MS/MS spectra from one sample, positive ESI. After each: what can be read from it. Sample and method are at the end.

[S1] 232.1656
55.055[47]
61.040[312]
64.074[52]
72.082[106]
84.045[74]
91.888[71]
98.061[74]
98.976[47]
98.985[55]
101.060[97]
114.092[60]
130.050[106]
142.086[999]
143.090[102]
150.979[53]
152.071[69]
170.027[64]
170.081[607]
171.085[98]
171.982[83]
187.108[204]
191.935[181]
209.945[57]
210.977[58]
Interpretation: Tentative composition C10H22N3O3+. Another ion of the same compound would help confirm this. Confidence 0.81. tR 0.5 min.
Fragment ions: 187.108: C8H15N2O3+ (C2H7N lost); 142.086: C7H12NO2+ (C3H10N2O lost); 130.050: C5H8NO3+ (C5H14N2 lost); 114.092: C6H12NO+ (C4H10N2O2 lost); 101.060: C5H9O2+ (C5H13N3O lost); 98.061: C5H8NO+ (C5H14N2O2 lost); 84.045: C4H6NO+ (C6H16N2O2 lost); 72.082: C4H10N+ (C6H12N2O3 lost); 55.055: C4H7+ (C6H15N3O3 lost)

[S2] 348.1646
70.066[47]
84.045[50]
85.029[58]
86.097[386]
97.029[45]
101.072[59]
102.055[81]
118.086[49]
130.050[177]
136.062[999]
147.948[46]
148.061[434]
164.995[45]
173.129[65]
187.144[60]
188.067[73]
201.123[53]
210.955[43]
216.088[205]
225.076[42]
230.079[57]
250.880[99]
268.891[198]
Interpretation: By mass alone: 173.129 C8H17N2O2+, 148.061 C5H10NO4+, 136.062 C5H6N5+, 130.050 C5H8NO3+, 102.055 C4H8NO2+, 101.072 C4H9N2O+, 86.097 C5H12N+, 85.029 C4H5O2+. Commonly read as 136.062 (protonated adenine), 86.097 (leucine or isoleucine immonium), though other structures fit. Formula: undetermined. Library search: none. tR 0.5 min.

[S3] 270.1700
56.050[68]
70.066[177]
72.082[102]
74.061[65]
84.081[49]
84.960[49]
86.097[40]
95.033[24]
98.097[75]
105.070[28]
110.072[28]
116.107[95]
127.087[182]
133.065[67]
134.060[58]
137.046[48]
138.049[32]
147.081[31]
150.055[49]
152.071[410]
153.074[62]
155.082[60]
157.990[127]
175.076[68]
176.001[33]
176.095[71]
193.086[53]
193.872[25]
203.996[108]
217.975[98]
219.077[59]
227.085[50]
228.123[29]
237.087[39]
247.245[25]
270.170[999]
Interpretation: Likely formula C14H23NO4 ([M+H]+, ion C14H24NO4+). Confidence 0.76. tR 0.5 min.
Fragment ions: 270.170: C14H24NO4+ (precursor); 228.123: C11H18NO4+ (C3H6 lost); 193.086: C11H13O3+ (C3H11NO lost); 175.076: C11H11O2+ (C3H13NO2 lost); 152.071: C8H10NO2+ (C6H14O2 lost); 147.081: C10H11O+ (C4H13NO3 lost); 134.060: C8H8NO+ (C6H16O3 lost); 133.065: C9H9O+ (C5H15NO3 lost); 116.107: C6H14NO+ (C8H10O3 lost); 105.070: C8H9+ (C6H15NO4 lost); 98.097: C6H12N+ (C8H12O4 lost); 95.033: C2H7O4+ (C12H17N lost); 86.097: C5H12N+ (C9H12O4 lost); 84.081: C5H10N+ (C9H14O4 lost); 74.061: C3H8NO+ (C11H16O3 lost); 72.082: C4H10N+ (C10H14O4 lost); 70.066: C4H8N+; 56.050: C3H6N+
Possible structures for C14H23NO4 [M+H]+ (probability): CC(C)NCC(O)COc1ccc(C(O)CO)cc1 (in silico) 10%; none of these 90%

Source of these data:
Sample origin: Homo sapiens
MS platform: Q Exactive
Study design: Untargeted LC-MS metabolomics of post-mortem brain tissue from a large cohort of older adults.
Run details: material: brain tissue
Data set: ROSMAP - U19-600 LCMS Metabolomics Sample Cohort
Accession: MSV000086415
